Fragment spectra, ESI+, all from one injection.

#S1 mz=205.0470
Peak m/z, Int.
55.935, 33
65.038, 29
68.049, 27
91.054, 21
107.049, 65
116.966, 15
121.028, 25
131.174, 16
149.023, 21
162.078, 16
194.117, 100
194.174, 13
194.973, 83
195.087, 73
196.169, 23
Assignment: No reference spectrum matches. No formula scored well. By mass alone: 107.049 C7H7O+, 91.054 C7H7+, 68.049 C4H6N+, 65.038 C5H5+. Commonly read as 91.054 (benzyl or tropylium), though other structures fit.

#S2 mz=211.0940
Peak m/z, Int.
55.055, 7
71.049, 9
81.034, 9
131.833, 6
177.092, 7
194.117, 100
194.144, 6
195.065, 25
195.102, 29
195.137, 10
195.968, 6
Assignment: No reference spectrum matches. No formula scored well. By mass alone: 71.049 C4H7O+, 55.055 C4H7+.

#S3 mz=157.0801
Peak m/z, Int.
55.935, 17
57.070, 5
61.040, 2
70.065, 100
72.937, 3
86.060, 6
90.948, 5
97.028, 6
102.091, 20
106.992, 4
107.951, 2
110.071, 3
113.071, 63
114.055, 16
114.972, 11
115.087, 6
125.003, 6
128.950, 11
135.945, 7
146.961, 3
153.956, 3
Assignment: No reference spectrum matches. No formula scored well. By mass alone: 70.065 C4H8N+. Commonly read as 70.065 (proline immonium), though other structures fit.

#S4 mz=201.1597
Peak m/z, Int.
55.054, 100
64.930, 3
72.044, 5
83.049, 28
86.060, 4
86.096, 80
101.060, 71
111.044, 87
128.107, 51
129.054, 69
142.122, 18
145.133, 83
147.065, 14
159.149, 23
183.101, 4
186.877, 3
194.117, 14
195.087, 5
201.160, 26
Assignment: Likely formula C10H20N2O2 ([M+H]+, ion C10H21N2O2+). Estimated probability 0.85.
Assigned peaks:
  55.054: C4H7+
  72.044: C3H6NO+
  83.049: C5H7O+
  86.060: C4H8NO+
  86.096: C5H12N+
  101.060: C5H9O2+
  128.107: C7H14NO+ (loss of C3H7NO)
  142.122: C8H16NO+ (loss of C2H5NO)
  145.133: C7H17N2O+ (loss of C3H4O)
  159.149: C8H19N2O+ (loss of C2H2O)
  201.160: C10H21N2O2+ precursor

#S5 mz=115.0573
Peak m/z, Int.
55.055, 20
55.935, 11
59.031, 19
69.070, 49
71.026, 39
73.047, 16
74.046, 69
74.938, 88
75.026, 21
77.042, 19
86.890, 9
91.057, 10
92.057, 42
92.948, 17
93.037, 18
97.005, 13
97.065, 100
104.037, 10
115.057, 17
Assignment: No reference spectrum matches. No formula scored well. Precursor loses C2H2O to 73.047. By mass alone: 69.070 C5H9+, 55.055 C4H7+.

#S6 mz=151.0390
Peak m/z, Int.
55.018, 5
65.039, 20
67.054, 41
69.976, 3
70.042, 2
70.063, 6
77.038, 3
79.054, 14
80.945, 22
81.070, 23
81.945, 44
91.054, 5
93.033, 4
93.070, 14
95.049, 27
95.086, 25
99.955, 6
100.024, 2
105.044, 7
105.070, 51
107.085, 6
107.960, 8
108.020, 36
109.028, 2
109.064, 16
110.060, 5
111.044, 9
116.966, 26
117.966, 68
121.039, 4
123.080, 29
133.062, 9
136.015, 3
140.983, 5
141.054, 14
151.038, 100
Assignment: Tentative composition C8H7O3+. Some main peaks are unassigned, so the spectrum may be mixed.

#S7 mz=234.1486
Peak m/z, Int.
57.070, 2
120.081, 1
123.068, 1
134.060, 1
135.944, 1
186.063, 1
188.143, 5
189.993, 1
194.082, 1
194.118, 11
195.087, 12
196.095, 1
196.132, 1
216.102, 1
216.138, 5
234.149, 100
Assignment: Composition C14H20NO2+; not identified further. Estimated probability 0.96.
Assigned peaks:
  57.070: C4H9+
  120.081: C8H10N+
  134.060: C8H8NO+
  188.143: C13H18N+ (loss of CH2O2)
  194.118: C11H16NO2+ (loss of C3H4)
  196.132: C11H18NO2+ (loss of C3H2)
  216.138: C14H18NO+ (loss of H2O)
  234.149: C14H20NO2+ precursor

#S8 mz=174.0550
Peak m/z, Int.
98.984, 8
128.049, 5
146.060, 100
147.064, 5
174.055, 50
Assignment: Likely 2-quinolinecarboxylic acid, O=C(O)c1ccc2ccccc2n1 (C10H7NO2, [M+H]+). Estimated probability 0.71.
Assigned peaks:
  128.049: C9H6N+ (loss of CH2O2)
  146.060: C9H8NO+ (loss of CO)
  174.055: C10H8NO2+ precursor
Candidates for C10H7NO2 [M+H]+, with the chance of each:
  2-quinolinecarboxylic acid, O=C(O)c1ccc2ccccc2n1: 71%
  not listed: 29%
